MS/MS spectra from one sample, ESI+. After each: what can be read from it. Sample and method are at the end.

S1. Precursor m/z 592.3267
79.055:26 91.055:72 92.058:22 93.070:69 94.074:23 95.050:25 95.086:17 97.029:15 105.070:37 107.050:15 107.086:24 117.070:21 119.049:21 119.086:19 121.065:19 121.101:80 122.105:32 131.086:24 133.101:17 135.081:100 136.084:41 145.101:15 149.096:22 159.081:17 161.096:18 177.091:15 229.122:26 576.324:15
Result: Best ion formula, uncertain: C35H46NO7+. Another ion of the same compound would help confirm this. Estimated probability 0.75. Eluted at 9.8 min.

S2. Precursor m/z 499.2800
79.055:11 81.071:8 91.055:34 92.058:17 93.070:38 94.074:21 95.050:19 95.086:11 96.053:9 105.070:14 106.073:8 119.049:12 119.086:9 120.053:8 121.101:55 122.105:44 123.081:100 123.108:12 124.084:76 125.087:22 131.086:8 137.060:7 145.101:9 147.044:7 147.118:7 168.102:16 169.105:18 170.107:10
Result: Best ion formula, uncertain: C28H39N2O6+. Another ion of the same compound would help confirm this. Estimated probability 0.53. Eluted at 10.1 min.

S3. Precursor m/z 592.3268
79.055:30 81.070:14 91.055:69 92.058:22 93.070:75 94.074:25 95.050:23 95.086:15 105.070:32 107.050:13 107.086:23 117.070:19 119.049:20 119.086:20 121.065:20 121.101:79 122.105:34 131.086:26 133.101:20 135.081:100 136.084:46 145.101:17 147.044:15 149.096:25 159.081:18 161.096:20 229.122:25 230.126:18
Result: Fragments with one fitting formula: 149.096 C10H13O+, 135.081 C9H11O+, 131.086 C10H11+, 121.101 C9H13+, 105.070 C8H9+, 95.050 C6H7O+, 93.070 C7H9+, 91.055 C7H7+. Tentative formulas, best first: C35H46NO7+ (76% of fragment height). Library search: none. Eluted at 9.8 min.

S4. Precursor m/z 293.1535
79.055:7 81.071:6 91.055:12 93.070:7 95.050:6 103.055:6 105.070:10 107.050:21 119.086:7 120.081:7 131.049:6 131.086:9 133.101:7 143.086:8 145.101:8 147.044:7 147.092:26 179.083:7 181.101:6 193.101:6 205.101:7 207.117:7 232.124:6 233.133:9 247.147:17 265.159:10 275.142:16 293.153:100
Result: Precursor loses CO to 265.159, CH2O2 to 247.147, C2H4O2 to 233.133. Fragments with one fitting formula: 147.092 C9H11N2+, 145.101 C11H13+, 143.086 C11H11+, 131.086 C10H11+, 107.050 C7H7O+, 105.070 C8H9+, 93.070 C7H9+, 91.055 C7H7+. No formula scored well. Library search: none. Eluted at 10.0 min.

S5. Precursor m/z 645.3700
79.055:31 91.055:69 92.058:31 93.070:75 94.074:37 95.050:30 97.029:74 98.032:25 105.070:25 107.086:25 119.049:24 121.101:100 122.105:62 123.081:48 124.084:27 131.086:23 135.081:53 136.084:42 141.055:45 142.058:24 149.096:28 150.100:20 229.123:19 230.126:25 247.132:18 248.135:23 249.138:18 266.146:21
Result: Fragments with one fitting formula: 141.055 C7H9O3+, 135.081 C9H11O+, 123.081 C8H11O+, 121.101 C9H13+, 97.029 C5H5O2+, 95.050 C6H7O+, 93.070 C7H9+, 91.055 C7H7+. Tentative formulas, best first: C29H57O15+ (64% of fragment height). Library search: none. Eluted at 10.1 min.

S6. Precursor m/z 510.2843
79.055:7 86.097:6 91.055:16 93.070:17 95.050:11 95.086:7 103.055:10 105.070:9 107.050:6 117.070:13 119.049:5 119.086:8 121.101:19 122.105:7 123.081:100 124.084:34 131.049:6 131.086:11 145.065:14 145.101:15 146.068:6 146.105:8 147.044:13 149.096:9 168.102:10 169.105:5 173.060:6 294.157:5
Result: Fragments with one fitting formula: 145.101 C11H13+, 131.086 C10H11+, 123.081 C8H11O+, 121.101 C9H13+, 117.070 C9H9+, 95.050 C6H7O+, 93.070 C7H9+, 91.055 C7H7+. No formula scored well. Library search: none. Eluted at 10.2 min.

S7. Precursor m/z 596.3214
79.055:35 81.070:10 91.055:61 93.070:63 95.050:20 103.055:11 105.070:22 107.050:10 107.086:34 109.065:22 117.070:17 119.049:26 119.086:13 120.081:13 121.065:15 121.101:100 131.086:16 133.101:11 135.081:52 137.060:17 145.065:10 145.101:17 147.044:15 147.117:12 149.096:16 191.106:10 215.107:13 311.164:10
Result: Fragments with one fitting formula: 135.081 C9H11O+, 121.101 C9H13+, 109.065 C7H9O+, 107.086 C8H11+, 105.070 C8H9+, 93.070 C7H9+, 91.055 C7H7+, 79.055 C6H7+. Tentative formulas, best first: C34H46NO8+ (100% of fragment height). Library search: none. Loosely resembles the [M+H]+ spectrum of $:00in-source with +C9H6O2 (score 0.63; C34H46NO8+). Eluted at 10.0 min.

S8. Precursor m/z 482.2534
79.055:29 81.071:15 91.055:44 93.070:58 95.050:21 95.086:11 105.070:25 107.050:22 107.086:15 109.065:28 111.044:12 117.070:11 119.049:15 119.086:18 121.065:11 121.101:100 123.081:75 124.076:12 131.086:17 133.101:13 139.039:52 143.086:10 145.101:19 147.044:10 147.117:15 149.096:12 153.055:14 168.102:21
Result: Best ion formula, uncertain: C28H36NO6+. Another ion of the same compound would help confirm this. Estimated probability 0.61. Eluted at 10.0 min.

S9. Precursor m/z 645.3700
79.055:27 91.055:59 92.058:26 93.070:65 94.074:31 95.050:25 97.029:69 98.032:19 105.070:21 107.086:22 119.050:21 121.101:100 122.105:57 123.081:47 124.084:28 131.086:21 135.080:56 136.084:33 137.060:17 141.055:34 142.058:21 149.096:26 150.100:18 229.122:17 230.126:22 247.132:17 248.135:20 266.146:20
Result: Fragments with one fitting formula: 141.055 C7H9O3+, 135.080 C9H11O+, 123.081 C8H11O+, 121.101 C9H13+, 97.029 C5H5O2+, 93.070 C7H9+, 91.055 C7H7+, 79.055 C6H7+. No formula scored well. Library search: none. Eluted at 10.2 min.

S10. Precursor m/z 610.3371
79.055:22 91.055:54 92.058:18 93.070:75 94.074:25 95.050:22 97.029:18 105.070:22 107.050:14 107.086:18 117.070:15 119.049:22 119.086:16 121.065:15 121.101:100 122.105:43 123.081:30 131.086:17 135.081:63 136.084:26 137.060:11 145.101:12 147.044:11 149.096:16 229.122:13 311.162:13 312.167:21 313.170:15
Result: Fragments with one fitting formula: 135.081 C9H11O+, 123.081 C8H11O+, 121.101 C9H13+, 105.070 C8H9+, 95.050 C6H7O+, 93.070 C7H9+, 91.055 C7H7+, 79.055 C6H7+. Tentative formulas, best first: C35H48NO8+ (76% of fragment height). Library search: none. Eluted at 10.0 min.

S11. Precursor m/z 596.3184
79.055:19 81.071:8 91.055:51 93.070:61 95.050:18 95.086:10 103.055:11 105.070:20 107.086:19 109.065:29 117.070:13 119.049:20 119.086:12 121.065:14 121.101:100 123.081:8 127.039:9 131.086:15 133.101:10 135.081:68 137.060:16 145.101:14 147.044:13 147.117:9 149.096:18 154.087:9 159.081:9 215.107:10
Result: Fragments with one fitting formula: 135.081 C9H11O+, 121.101 C9H13+, 109.065 C7H9O+, 107.086 C8H11+, 105.070 C8H9+, 93.070 C7H9+, 91.055 C7H7+, 79.055 C6H7+. Tentative formulas, best first: C29H46N3O10+ (100% of fragment height). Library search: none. Eluted at 10.1 min.

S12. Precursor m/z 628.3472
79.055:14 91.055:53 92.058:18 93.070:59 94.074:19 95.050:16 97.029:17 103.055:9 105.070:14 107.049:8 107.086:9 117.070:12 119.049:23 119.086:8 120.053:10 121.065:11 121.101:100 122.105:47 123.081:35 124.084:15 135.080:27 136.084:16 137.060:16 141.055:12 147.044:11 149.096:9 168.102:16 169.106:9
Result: Fragments with one fitting formula: 135.080 C9H11O+, 123.081 C8H11O+, 121.101 C9H13+, 97.029 C5H5O2+, 95.050 C6H7O+, 93.070 C7H9+, 91.055 C7H7+, 79.055 C6H7+. Tentative formulas, best first: C35H50NO9+ (76% of fragment height). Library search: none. Eluted at 10.1 min.

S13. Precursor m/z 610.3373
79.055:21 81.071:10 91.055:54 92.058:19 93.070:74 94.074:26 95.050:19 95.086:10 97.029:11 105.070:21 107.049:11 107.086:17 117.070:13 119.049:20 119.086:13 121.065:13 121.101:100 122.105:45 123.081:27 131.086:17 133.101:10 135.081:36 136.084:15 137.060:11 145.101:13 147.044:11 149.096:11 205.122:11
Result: Best ion formula, uncertain: C35H48NO8+. This scan alone may not settle the call. Estimated probability 0.77. Eluted at 9.8 min.

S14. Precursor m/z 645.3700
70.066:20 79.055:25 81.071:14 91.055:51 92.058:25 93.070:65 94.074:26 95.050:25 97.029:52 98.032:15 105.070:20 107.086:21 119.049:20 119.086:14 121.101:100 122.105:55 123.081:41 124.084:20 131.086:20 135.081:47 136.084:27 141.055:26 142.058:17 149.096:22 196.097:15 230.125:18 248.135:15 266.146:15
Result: Fragments with one fitting formula: 141.055 C7H9O3+, 135.081 C9H11O+, 123.081 C8H11O+, 121.101 C9H13+, 97.029 C5H5O2+, 95.050 C6H7O+, 93.070 C7H9+, 91.055 C7H7+. No formula scored well. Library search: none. Eluted at 10.2 min.

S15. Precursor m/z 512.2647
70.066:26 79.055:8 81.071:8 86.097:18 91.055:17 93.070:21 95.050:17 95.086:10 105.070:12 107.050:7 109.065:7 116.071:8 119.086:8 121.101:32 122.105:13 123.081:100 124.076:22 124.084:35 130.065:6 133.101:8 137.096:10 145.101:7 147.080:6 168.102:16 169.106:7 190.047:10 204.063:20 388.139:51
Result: Fragments with one fitting formula: 124.076 C7H10NO+, 123.081 C8H11O+, 121.101 C9H13+, 105.070 C8H9+, 95.050 C6H7O+, 93.070 C7H9+, 91.055 C7H7+, 86.097 C5H12N+. No formula scored well. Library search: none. Eluted at 9.9 min.

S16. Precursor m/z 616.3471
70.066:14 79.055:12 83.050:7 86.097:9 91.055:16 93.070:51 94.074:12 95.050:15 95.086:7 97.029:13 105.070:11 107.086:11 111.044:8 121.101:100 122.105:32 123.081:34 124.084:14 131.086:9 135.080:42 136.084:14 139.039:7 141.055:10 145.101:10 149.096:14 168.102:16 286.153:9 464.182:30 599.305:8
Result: Fragments with one fitting formula: 149.096 C10H13O+, 135.080 C9H11O+, 123.081 C8H11O+, 121.101 C9H13+, 97.029 C5H5O2+, 95.050 C6H7O+, 93.070 C7H9+, 91.055 C7H7+. Tentative formulas, best first: C34H50NO9+ (72% of fragment height). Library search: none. Eluted at 9.9 min.

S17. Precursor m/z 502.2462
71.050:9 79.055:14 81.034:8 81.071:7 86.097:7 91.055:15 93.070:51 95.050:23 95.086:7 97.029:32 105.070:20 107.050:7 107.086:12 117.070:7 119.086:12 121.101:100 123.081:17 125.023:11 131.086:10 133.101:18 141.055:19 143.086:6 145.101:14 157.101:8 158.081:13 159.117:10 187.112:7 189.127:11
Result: Fragments with one fitting formula: 141.055 C7H9O3+, 133.101 C10H13+, 123.081 C8H11O+, 121.101 C9H13+, 105.070 C8H9+, 97.029 C5H5O2+, 95.050 C6H7O+, 93.070 C7H9+. Tentative formulas, best first: C24H40NO8S+ (97% of fragment height). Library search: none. Eluted at 10.1 min.

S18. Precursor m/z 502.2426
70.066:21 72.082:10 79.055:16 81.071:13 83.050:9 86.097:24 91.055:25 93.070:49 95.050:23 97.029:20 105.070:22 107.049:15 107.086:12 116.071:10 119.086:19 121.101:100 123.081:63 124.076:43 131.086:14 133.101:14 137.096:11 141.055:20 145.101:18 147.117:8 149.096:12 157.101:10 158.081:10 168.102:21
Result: Fragments with one fitting formula: 124.076 C7H10NO+, 123.081 C8H11O+, 121.101 C9H13+, 105.070 C8H9+, 95.050 C6H7O+, 93.070 C7H9+, 91.055 C7H7+, 86.097 C5H12N+. Tentative formulas, best first: C27H36NO8+ (88% of fragment height). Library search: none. Eluted at 10.0 min.

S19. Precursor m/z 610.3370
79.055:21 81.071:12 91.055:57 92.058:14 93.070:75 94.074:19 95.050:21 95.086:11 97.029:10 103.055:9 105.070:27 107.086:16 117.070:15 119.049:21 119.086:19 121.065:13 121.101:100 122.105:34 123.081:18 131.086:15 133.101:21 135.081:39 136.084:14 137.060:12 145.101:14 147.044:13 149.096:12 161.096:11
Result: Best ion formula, uncertain: C35H48NO8+. This scan alone may not settle the call. Estimated probability 0.77. Eluted at 9.9 min.

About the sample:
Species: Streptomyces cattleya
Acquired on: Q Exactive
Study design: Streptomyces species, including clavulanic acid producers, were grown on solid media and extracted with methanol (M) or PBS. Extracts were compared by untargeted LC-MS/MS to link metabolites to biosynthetic gene clusters. Runs include overexpression and knockout strains versus wild type, several media, environmental samples, media controls and blanks.
Genotype: wild type
Extract: methanol
Medium: R5A
Project: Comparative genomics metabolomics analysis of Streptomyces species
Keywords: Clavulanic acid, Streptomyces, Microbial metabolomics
